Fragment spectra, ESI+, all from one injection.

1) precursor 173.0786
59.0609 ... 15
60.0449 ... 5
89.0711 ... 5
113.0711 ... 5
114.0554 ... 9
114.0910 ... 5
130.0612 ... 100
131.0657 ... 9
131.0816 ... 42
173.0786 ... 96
Fragments with one fitting formula: 131.0816 C5H11N2O2+, 114.0554 C5H8NO2+, 113.0711 C5H9N2O+. Eluted at 8.0 min.

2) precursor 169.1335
59.0609 ... 76 C2H7N2+
84.0558 ... 35
109.0761 ... 78 C6H9N2+ loss of C3H8O
110.0965 ... 71 C7H12N+ loss of C2H5NO
111.0916 ... 36 C6H11N2+ loss of C3H6O
126.0773 ... 36
126.1025 ... 82
127.0865 ... 37 C6H11N2O+ loss of C3H6
127.1230 ... 89 C7H15N2+ loss of C2H2O
169.1334 ... 100 precursor
Ion C9H17N2O+, likely [M+H]+ of C9H16N2O; structure open. Eluted at 8.2 min.

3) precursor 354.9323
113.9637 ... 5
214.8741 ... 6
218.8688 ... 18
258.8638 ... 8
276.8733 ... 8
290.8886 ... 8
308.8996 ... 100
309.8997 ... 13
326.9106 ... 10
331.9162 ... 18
Reads as inorganic or metal-containing ion. Eluted at 8.2 min.

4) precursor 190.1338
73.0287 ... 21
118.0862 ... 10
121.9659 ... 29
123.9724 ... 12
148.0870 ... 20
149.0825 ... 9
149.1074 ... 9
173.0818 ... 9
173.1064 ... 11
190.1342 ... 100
Ion formula probably C11H16N3+. The call may need more than this one scan. Eluted at 8.2 min.

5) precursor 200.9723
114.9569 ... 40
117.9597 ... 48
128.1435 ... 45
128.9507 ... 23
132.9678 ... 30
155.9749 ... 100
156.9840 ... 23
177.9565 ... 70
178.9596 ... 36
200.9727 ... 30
Reads as inorganic or metal-containing ion. Eluted at 8.2 min.

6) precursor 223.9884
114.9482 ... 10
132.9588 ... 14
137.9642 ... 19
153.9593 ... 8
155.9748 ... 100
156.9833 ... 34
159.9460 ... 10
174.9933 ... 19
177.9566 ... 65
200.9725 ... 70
Reads as inorganic or metal-containing ion. Eluted at 8.2 min.

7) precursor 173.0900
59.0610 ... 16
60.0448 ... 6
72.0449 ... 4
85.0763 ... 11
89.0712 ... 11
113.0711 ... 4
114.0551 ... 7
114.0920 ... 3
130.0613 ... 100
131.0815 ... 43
Ion C7H13N2O3+, likely [M+H]+ of C7H12N2O3; structure open. Eluted at 7.9 min.

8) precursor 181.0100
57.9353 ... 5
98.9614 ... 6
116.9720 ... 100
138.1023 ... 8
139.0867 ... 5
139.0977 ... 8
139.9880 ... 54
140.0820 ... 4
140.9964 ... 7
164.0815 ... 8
Not annotated. Eluted at 7.9 min.

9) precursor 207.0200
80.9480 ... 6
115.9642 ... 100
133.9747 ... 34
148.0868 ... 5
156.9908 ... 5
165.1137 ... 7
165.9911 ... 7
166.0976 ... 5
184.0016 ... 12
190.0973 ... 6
Reads as inorganic or metal-containing ion. A better scan would help confirm this. Eluted at 8.2 min.

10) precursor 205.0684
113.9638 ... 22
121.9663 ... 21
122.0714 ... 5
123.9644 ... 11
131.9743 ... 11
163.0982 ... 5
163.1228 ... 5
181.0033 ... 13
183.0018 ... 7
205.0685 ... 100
Fragments with one fitting formula: 122.0714 C6H8N3+. Eluted at 8.2 min.

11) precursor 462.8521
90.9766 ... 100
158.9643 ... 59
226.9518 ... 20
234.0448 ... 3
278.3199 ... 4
Likely salt cluster ion: C4H8O10Cl2Na6K+. Eluted at 8.1 min.

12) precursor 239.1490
71.0243 ... 7
73.0286 ... 8 C3H5O2+
89.0599 ... 100 C4H9O2+ (piece *CCOCCO)
90.9767 ... 31
133.0860 ... 42 C6H13O3+ (piece *CCOCCOCCO)
161.0937 ... 8
177.1116 ... 10 C8H17O4+ (piece *CCOCCOCCOCCO)
223.1160 ... 8
234.7746 ... 9
239.1526 ... 16
Likely pentaethylene glycol, OCCOCCOCCOCCOCCO (C10H22O6, [M+H]+). Eluted at 8.0 min.
Chance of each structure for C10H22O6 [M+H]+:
- 86% pentaethylene glycol, OCCOCCOCCOCCOCCO
- 14% none of these

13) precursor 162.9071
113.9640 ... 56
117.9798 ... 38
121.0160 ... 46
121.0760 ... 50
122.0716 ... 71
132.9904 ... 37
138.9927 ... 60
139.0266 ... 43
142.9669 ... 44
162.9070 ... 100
Reads as inorganic or metal-containing ion. A better scan would help confirm this. Eluted at 8.2 min.

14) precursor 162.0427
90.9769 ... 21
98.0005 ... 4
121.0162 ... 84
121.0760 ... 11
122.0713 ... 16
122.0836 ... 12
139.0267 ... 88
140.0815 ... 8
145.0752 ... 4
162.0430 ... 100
Not annotated. Eluted at 8.1 min.

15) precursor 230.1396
107.0591 ... 3
147.0917 ... 3 C9H11N2+ loss of C3H5N3
148.0870 ... 20 C8H10N3+ loss of C4H6N2
149.0711 ... 20
184.8891 ... 9
189.1138 ... 50 C10H13N4+ loss of C2H3N
190.0975 ... 11
211.1262 ... 3
213.1150 ... 3
230.1415 ... 100 precursor
Ion formula probably C12H16N5+. A better scan would help confirm this. Eluted at 8.2 min.

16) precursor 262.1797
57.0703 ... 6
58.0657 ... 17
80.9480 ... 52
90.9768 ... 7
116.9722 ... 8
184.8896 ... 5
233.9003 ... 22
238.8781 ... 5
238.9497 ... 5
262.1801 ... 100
Ion formula probably C16H24NO2+. A better scan would help confirm this. Eluted at 8.2 min.

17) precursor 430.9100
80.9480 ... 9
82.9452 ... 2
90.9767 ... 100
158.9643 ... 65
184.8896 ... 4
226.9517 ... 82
Reads as inorganic or metal-containing ion. Eluted at 8.2 min.

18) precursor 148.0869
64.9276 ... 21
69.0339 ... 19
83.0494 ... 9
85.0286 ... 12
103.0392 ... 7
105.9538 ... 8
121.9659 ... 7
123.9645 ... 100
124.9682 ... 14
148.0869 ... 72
Ion formula probably C8H10N3+. The call may need more than this one scan. Much of the strong signal is not assigned to this ion. Eluted at 8.2 min.

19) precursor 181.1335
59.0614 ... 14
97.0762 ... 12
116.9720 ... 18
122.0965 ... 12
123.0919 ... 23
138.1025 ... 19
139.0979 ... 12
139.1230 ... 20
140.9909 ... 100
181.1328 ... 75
Ion formula probably C10H17N2O+. Eluted at 8.2 min.

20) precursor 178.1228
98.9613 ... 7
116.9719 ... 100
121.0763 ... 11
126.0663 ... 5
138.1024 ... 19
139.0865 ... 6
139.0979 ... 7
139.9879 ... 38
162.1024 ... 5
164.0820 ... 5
Fragments with one fitting formula: 139.0979 C6H11N4+, 138.1024 C7H12N3+, 121.0763 C7H9N2+. Eluted at 7.9 min.

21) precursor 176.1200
118.0863 ... 7
134.0712 ... 3 C7H8N3+ loss of C3H6
135.0917 ... 8 C8H11N2+ loss of C2H3N
136.0869 ... 4 C7H10N3+ loss of C3H4
136.0993 ... 4 C8H12N2+•
148.0870 ... 3 C8H10N3+ loss of C2H4
158.0714 ... 2
159.0913 ... 6 C10H11N2+ loss of NH3
161.0944 ... 2 C9H11N3+•
176.1182 ... 100 precursor
Ion formula probably C10H14N3+. Eluted at 8.2 min.

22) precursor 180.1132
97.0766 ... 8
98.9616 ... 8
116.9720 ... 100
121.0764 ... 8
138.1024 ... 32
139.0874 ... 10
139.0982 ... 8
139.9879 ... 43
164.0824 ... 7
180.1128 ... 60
Ion C9H14N3O+, likely [M+H]+ of C9H13N3O; structure open. Eluted at 8.1 min.

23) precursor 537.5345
64.9781 ... 3
87.1182 ... 2
129.9772 ... 3
281.2961 ... 34 C18H37N2+
282.2788 ... 100 C18H36NO+
283.2819 ... 4
299.3058 ... 18 C18H39N2O+
388.8412 ... 3
451.2773 ... 3
537.5323 ... 4 precursor
Tentatively N-[2-(hexadecanoylamino)ethyl]hexadecanamide, CCCCCCCCCCCCCCCC(=O)NCCNC(=O)CCCCCCCCCCCCCCC or a related isomer (C34H68N2O2, [M+H]+). Eluted at 8.1 min.
Chance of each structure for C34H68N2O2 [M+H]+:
- 68% N-[2-(hexadecanoylamino)ethyl]hexadecanamide, CCCCCCCCCCCCCCCC(=O)NCCNC(=O)CCCCCCCCCCCCCCC
- 32% none of these

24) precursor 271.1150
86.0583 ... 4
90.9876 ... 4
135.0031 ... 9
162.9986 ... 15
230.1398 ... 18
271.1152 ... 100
Reads as inorganic or metal-containing ion. A better scan would help confirm this. Eluted at 8.0 min.

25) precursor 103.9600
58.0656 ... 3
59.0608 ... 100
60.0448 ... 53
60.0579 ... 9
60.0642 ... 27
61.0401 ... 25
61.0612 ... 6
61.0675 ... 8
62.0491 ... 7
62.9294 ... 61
No confident match or formula. Eluted at 7.9 min.

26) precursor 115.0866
56.0500 ... 30 C3H6N+ loss of C2H5NO
57.0340 ... 2
59.0608 ... 31 C2H7N2+ loss of C3H4O
60.0448 ... 3
70.0654 ... 6 C4H8N+ loss of CH3NO
73.0763 ... 100 C3H9N2+ loss of C2H2O
74.0603 ... 11 C3H8NO+ loss of C2H3N
115.0867 ... 9 precursor
Ion C5H11N2O+, likely [M+H]+ of C5H10N2O; structure open. Eluted at 8.2 min.
Chance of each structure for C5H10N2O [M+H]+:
- 10% N-(1-aminopropylidene)acetamide, CCC(N)=NC(C)=O
- 5% N-ethanimidoyl-N-methylacetamide, CC(=N)N(C)C(C)=O
- 85% none of these

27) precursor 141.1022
58.0656 ... 20 C3H8N+ loss of C4H5NO
59.0608 ... 37 C2H7N2+ loss of C5H6O
82.0653 ... 32 C5H8N+ loss of C2H5NO
83.0493 ... 7 C5H7O+ loss of C2H6N2
99.0554 ... 29 C4H7N2O+ loss of C3H6
99.0917 ... 100 C5H11N2+ loss of C2H2O
100.0758 ... 11 C5H10NO+ loss of C2H3N
101.0711 ... 11 C4H9N2O+ loss of C3H4
116.9720 ... 8
141.1023 ... 44 precursor
Ion C7H13N2O+, likely [M+H]+ of C7H12N2O; structure open. Eluted at 8.2 min.

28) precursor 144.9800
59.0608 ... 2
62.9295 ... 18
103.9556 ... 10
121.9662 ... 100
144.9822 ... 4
Reads as inorganic or metal-containing ion. A better scan would help confirm this. Eluted at 8.1 min.

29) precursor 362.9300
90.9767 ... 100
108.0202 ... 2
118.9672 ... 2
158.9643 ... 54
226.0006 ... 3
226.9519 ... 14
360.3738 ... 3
Likely salt cluster ion: C2H9O10SNa6+. Eluted at 8.1 min.

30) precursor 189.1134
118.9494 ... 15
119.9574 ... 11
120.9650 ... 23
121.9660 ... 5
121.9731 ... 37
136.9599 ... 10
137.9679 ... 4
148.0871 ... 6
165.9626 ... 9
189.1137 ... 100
Ion formula C10H13N4+; adduct and structure open. A better scan would help confirm this. Eluted at 8.2 min.

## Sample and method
Mass spectrometer: Q Exactive
Run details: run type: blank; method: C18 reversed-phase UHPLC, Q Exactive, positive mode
Title: EMP 500 Metabolomics
